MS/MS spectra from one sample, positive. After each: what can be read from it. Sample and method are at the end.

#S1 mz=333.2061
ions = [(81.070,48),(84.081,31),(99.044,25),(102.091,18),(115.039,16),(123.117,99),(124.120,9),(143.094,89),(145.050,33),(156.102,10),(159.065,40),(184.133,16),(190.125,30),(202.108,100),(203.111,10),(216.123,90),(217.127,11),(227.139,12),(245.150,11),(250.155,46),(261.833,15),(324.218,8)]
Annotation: Low-mass fragments fit 123.117 C9H15+, 115.039 C5H7O3+, 102.091 C5H12NO+, 99.044 C5H7O2+, 84.081 C5H10N+, 81.070 C6H9+. Often a marker: 84.081 (lysine or pipecolate immonium); isomers are possible. Eluted at 175 s.

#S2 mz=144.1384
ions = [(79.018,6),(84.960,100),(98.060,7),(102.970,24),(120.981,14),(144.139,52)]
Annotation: The ion is C8H18NO+. This scan alone may not settle the call. Much of the strong signal is not assigned to this ion. Eluted at 177 s.

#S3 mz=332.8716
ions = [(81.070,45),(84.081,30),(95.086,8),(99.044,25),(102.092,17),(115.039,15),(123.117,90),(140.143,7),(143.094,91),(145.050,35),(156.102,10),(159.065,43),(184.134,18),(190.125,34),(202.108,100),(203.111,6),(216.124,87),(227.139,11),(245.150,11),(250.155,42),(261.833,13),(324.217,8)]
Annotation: Low-mass fragments fit 123.117 C9H15+, 115.039 C5H7O3+, 102.092 C5H12NO+, 99.044 C5H7O2+, 95.086 C7H11+, 84.081 C5H10N+, 81.070 C6H9+. Often a marker: 84.081 (lysine or pipecolate immonium); isomers are possible. Eluted at 174 s.

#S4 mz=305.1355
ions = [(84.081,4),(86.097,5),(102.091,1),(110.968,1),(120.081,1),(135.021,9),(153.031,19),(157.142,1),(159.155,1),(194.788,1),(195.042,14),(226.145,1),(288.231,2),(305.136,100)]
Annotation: Low-mass fragments fit 120.081 C8H10N+, 86.097 C5H12N+, 84.081 C5H10N+. Often a marker: 86.097 (leucine or isoleucine immonium), 84.081 (lysine or pipecolate immonium); isomers are possible. Eluted at 177 s.

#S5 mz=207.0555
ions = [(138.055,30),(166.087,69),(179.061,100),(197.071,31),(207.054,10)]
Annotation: Likely phenazine-1-carboxylic acid, O=C(O)c1cccc2nc3ccccc3nc12 (C13H8N2O2, [M+H-H2O]+). Eluted at 179 s.

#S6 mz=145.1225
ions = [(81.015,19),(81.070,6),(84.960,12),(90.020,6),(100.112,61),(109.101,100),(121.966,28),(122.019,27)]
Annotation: Ion C8H17O2+, likely [M+H]+ of C8H16O2; structure open. Much of the strong signal is not assigned to this ion. Eluted at 186 s.

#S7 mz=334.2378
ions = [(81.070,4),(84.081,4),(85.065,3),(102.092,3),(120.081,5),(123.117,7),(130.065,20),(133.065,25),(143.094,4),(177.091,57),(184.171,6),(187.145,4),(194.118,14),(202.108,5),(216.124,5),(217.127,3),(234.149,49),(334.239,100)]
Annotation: Ion C20H32NO3+, likely [M+H]+ of C20H31NO3; structure open. Likely class: Benzene and substituted derivatives. Estimated probability 0.87. Eluted at 175 s.
Annotated peaks: 81.070 = C6H9+; 84.081 = C5H10N+; 85.065 = C5H9O+; 102.092 = C5H12NO+; 120.081 = C8H10N+; 123.117 = C9H15+; 130.065 = C9H8N+; 133.065 = C9H9O+; 177.091 = C11H13O2+; 184.171 = C11H22NO+; 194.118 = C11H16NO2+; 234.149 = C14H20NO2+; 334.239 = precursor

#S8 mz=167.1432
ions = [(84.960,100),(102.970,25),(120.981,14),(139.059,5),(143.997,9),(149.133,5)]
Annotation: The ion is C11H19O+. This scan alone may not settle the call. Much of the strong signal is not assigned to this ion. Eluted at 179 s.

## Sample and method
Sample origin: Homo sapiens
Mass spectrometer: Q Exactive
Run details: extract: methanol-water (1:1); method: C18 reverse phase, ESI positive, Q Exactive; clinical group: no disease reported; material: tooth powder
Dataset: phase2 1000 teeth
